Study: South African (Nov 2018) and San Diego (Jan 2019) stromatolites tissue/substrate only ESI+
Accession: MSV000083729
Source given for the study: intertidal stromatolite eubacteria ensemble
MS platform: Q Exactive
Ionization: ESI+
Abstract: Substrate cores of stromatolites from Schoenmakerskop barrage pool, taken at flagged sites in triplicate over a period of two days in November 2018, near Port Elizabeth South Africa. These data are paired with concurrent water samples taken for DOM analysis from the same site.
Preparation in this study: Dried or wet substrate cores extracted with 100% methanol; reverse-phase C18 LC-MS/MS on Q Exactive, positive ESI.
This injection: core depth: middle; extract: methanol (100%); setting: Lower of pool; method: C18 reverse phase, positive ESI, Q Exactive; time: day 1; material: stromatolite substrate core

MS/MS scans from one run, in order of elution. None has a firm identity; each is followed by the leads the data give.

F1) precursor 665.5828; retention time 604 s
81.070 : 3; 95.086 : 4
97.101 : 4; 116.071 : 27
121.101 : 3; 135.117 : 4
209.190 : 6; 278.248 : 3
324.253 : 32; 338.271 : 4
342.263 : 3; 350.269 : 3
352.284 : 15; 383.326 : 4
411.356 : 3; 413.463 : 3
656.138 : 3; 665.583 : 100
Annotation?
Fragments with one fitting formula: 135.117 C10H15+, 116.071 C5H10NO2+, 97.101 C7H13+, 95.086 C7H11+, 81.070 C6H9+. Formula candidates: C40H77N2O5+ (90% of fragment height). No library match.

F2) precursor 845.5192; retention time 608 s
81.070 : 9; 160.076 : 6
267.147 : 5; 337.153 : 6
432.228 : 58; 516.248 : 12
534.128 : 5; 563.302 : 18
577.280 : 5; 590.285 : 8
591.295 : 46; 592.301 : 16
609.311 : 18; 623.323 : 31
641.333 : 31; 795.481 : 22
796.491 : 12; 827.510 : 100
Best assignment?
Mass differences fit H2O to 827.510. Fragments with one fitting formula: 81.070 C6H9+. Formula: undetermined. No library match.

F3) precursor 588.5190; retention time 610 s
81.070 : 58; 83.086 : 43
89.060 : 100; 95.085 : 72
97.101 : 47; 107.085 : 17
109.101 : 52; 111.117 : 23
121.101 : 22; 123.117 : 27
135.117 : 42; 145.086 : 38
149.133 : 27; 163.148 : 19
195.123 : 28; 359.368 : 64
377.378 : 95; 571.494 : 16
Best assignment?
Mass differences fit NH3 to 571.494. Likely formula C34H66O6 ([M+NH4]+, ion C34H70NO6+). Likely class: Glycerolipids.

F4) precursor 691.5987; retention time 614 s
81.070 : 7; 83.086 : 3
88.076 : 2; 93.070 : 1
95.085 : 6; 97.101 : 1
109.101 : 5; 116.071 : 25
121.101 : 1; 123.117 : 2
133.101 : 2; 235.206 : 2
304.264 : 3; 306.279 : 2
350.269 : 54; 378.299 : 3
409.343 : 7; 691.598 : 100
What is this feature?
Fragments with one fitting formula: 116.071 C5H10NO2+, 109.101 C8H13+, 95.085 C7H11+, 83.086 C6H11+, 81.070 C6H9+. Formula candidates: C42H79N2O5+ (100% of fragment height). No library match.

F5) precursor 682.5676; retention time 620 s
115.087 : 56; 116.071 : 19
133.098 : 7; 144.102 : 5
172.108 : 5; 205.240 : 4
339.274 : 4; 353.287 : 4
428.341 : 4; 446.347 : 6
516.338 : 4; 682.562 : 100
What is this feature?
Fragments with one fitting formula: 144.102 C7H14NO2+, 116.071 C5H10NO2+, 115.087 C5H11N2O+. Formula: undetermined. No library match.

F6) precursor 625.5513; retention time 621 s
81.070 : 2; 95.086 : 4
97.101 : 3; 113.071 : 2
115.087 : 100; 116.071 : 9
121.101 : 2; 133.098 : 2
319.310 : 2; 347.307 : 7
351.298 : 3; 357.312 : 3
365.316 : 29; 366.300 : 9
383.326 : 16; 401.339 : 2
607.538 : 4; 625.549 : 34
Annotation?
Likely formula C37H72N2O5 ([M+H]+, ion C37H73N2O5+). Likely class: Carboxylic acids and derivatives.
Structure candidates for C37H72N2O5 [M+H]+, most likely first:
  Ornithine-containing lipid, CC(C)CCCCCCCCCCCC(=O)OC(CCCCCCCCCCCC(C)C)CC(=O)NC(CCCN)C(=O)O, p=0.14
  CCCCCCCCCCCCCCCC(=O)OC(CCCCCCCC)CCCCCCC(=O)NC(CCCN)C(=O)O, p=0.04
  not listed, p=0.82

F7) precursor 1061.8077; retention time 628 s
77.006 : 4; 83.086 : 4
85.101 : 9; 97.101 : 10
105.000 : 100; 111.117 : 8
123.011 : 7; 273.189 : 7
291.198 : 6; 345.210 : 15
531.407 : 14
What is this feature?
Ion formula probably C60H117O10S2+.
Structure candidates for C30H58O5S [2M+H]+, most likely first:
  Didodecyl 3,3'-sulphinylbispropionate, CCCCCCCCCCCCOC(=O)CC[S+]([O-])CCC(=O)OCCCCCCCCCCCC, p=0.30
  not listed, p=0.70

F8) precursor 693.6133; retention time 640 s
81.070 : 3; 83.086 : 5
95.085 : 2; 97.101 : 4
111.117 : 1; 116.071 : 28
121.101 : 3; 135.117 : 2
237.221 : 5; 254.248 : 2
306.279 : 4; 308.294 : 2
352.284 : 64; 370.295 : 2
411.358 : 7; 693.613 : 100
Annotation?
Fragments with one fitting formula: 116.071 C5H10NO2+, 97.101 C7H13+, 83.086 C6H11+. Formula candidates: C42H81N2O5+ (100% of fragment height). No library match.

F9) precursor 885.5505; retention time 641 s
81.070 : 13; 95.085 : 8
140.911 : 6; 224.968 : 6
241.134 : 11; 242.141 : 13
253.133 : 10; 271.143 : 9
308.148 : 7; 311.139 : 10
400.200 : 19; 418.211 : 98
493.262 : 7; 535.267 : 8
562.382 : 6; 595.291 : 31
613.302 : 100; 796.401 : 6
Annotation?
Ion formula probably C55H73N4O6+. Likely class: Tetrapyrroles and derivatives.
Structure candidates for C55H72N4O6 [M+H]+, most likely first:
  CCC1C2=Cc3[nH]c4c(c3C)C(=O)C(C(=O)OC)C4=C3NC(=Cc4[nH]c(c(C(C)=O)c4C)C=C(N2)C1C)C(C)C3CCC(=O)OCC=C(C)CCC=C(C)CCC=C(C)CCC=C(C)C, p=0.16
  CCC1c2cc3[nH]c4c(c5nc(cc6[nH]c(cc(n2)C1C)c(=C(C)O)c6C)C(C)C5CCC(=O)OCC=C(C)CCC=C(C)CCC=C(C)CCC=C(C)C)C(C(=O)OC)C(O)=c4c3C, p=0.09
  not listed, p=0.75

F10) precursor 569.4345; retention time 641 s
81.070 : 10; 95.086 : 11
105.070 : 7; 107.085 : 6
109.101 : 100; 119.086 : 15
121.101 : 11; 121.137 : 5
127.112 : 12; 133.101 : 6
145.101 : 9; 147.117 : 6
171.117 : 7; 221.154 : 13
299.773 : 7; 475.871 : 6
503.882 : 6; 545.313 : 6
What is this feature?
Likely formula C40H56O2 ([M+H]+, ion C40H57O2+). Likely class: Prenol lipids. This scan alone may not settle the call.
Structure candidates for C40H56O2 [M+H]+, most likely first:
  Zeaxanthin, CC(C=CC=C(C)C=CC1=C(C)CC(O)CC1(C)C)=CC=CC=C(C)C=CC=C(C)C=CC1=C(C)CC(O)CC1(C)C, p=0.29
  CC(C=CC=C(C)C=CC1=C(C)CCCC1(C)C)=CC=CC=C(C)C=CC=C(C)C1=CC2C(C)(C)CC(O)CC2(C)O1, p=0.04
  Cryptocapsin, CC(C=CC=C(C)C=CC(=O)C1(C)CC(O)CC1(C)C)=CC=CC=C(C)C=CC=C(C)C=CC1=C(C)CCCC1(C)C, p=0.04
  not listed, p=0.63

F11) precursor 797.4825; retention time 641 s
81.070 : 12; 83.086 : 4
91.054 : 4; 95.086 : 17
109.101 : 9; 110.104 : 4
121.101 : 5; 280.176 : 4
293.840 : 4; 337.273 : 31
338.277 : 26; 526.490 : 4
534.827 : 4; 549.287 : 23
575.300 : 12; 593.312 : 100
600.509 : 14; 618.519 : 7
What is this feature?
Fragments with one fitting formula: 121.101 C9H13+, 109.101 C8H13+, 95.086 C7H11+, 81.070 C6H9+. Formula: undetermined. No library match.

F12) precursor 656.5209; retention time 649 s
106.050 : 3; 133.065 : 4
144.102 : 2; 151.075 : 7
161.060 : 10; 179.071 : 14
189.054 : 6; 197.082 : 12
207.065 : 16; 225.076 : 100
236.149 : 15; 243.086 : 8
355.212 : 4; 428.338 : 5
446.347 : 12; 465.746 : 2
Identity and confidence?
Ion formula probably C39H71NNaO5+. Another ion of the same compound would help confirm this.

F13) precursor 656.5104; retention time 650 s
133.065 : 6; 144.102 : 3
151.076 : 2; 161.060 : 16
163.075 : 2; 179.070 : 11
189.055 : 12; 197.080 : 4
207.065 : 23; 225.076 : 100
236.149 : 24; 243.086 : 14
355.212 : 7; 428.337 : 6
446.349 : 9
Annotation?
Ion formula probably C37H70NO8+. Likely class: Carboxylic acids and derivatives.

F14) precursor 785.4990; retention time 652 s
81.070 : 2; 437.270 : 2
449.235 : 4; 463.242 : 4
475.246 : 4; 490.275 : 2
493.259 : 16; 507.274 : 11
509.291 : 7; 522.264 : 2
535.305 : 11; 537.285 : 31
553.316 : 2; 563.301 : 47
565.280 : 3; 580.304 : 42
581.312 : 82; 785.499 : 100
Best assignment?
Likely formula C50H64N4O4 ([M+H]+, ion C50H65N4O4+). Likely class: Tetrapyrroles and derivatives.
Structure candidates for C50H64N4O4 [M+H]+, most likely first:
  CCCC1=C(C)c2cc3nc(cc4[nH]c(c5c6[nH]c(cc1n2)c(CC)c6C(O)=C5)C(CCC(=O)OCC=C(C)CCC=C(C)CCC=C(C)C)C4C)C(C)=C3C(C)O, p=0.26
  CCC1=C(C)c2cc3[nH]c(c(C)c4nc(c5c6[nH]c(cc1n2)c(CC)c6C(=O)C5)C(CCC(=O)OCC=C(C)CCC=C(C)CCC=C(C)C)C4C)c(C)c3C(C)O, p=0.24
  CC(C)=CCCC(C)=CCCC(C)=CCOC(=O)CCC1c2nc(cc3[nH]c(cc4nc(cc5[nH]c6c2CC(=O)c6c5C)C(CC(C)C)=C4C)c(C(C)O)c3C)C1C, p=0.07
  not listed, p=0.43

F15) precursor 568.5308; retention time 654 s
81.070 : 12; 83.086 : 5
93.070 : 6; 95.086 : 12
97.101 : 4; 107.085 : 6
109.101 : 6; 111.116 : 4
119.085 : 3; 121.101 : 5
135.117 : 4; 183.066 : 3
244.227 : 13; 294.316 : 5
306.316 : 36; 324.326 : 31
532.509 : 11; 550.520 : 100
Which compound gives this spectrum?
Mass differences fit H2O to 550.520, 2 H2O to 532.509. Tentatively the lipid Cer 35:1;O3 (C35H69NO4, [M+H]+).

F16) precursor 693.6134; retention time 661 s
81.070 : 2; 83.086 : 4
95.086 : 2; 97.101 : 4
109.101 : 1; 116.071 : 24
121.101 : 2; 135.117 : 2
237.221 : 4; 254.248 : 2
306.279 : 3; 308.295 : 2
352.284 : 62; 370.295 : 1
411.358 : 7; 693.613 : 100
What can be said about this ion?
Fragments with one fitting formula: 116.071 C5H10NO2+, 97.101 C7H13+, 83.086 C6H11+. Formula candidates: C42H81N2O5+ (100% of fragment height). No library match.

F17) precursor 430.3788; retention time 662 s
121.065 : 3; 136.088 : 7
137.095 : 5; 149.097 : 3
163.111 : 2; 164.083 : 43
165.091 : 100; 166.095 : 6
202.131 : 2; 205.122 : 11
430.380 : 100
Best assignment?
Formula: undetermined. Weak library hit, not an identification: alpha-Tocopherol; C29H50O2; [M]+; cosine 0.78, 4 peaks.

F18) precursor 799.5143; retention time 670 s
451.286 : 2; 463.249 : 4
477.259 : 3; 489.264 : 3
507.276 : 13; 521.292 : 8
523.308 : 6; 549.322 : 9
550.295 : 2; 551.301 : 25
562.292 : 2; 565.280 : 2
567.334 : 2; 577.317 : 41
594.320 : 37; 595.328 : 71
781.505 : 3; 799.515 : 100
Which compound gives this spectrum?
Ion formula probably C51H67N4O4+.
Structure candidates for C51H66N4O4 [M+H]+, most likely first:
  CCCC1=C(C)c2cc3[nH]c(c(C)c4nc(c5c6[nH]c(cc1n2)c(CC)c6C(=O)C5)C(CCC(=O)OCC=C(C)CCC=C(C)CCC=C(C)C)C4C)c(C)c3C(C)O, p=0.23
  CCC1=C2C=C3N=C(C=C4N=C(C=C5NC(=C6CC(O)=C1C6=N2)C(CCC(=O)OCC=C(C)CCC=C(C)CCC=C(C)C)C5C)C(C)=C4C(C)O)C(C)=C3CC(C)C, p=0.09
  not listed, p=0.68

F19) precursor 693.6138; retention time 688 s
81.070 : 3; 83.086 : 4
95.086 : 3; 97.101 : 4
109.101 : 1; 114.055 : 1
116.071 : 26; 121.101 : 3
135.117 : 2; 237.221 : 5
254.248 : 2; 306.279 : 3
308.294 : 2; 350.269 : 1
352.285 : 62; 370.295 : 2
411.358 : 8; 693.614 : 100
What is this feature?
Fragments with one fitting formula: 116.071 C5H10NO2+, 97.101 C7H13+, 95.086 C7H11+, 83.086 C6H11+. Formula candidates: C42H81N2O5+ (100% of fragment height). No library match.

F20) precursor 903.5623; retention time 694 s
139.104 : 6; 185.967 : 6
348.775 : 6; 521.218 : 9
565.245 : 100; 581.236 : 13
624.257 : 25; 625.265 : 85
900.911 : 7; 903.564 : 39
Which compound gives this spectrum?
[M+H]+ of C55H74N4O7; a weak lead is C=Cc1c(C)c2cc3nc(c4c5nc(cc6[nH]c(cc1[nH]2)c(C)c6CC)C(C)=C5C(=O)OC4(O)C(=O)OC)C(CCC(=O)OCC=C(C)CCCC(C)CCCC(C)CCCC(C)C)C3C or something close to it. This scan alone may not settle the call.
Structure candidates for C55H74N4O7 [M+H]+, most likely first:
  C=Cc1c(C)c2cc3nc(c4c5nc(cc6[nH]c(cc1[nH]2)c(C)c6CC)C(C)=C5C(=O)OC4(O)C(=O)OC)C(CCC(=O)OCC=C(C)CCCC(C)CCCC(C)CCCC(C)C)C3C, p=0.56
  not listed, p=0.44

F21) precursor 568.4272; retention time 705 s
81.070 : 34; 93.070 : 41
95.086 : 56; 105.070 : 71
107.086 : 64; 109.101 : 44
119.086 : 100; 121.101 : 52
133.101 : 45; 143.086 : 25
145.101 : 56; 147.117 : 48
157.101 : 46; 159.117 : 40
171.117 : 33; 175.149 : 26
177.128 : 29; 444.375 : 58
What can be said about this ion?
Fragments with one fitting formula: 145.101 C11H13+, 119.086 C9H11+, 107.086 C8H11+, 105.070 C8H9+, 95.086 C7H11+. Formula candidates: C36H59NO2P+ (100% of fragment height). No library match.

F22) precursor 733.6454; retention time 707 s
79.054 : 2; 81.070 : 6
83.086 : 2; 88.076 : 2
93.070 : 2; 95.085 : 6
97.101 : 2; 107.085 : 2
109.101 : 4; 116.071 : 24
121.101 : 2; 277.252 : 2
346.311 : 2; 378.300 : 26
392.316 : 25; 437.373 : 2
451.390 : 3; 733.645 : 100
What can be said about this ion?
Ion formula probably C45H85N2O5+.

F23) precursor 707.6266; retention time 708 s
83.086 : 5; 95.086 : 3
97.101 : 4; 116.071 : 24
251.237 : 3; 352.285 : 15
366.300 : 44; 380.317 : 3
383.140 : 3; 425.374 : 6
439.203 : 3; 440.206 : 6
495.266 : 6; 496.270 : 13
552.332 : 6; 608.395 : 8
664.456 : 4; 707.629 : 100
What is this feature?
Fragments with one fitting formula: 116.071 C5H10NO2+, 97.101 C7H13+, 95.086 C7H11+, 83.086 C6H11+. Formula: undetermined. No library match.

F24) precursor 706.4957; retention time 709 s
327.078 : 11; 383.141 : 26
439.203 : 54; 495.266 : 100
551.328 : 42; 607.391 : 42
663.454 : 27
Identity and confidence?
Formula candidates: C44H69NO4P+ (100% of fragment height). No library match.

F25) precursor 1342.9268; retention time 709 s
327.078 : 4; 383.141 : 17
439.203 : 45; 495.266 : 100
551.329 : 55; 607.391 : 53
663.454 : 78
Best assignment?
Composition C84H130NO8P2+; not identified further. Another ion of the same compound would help confirm this. Some main peaks are unassigned, so the spectrum may be mixed.
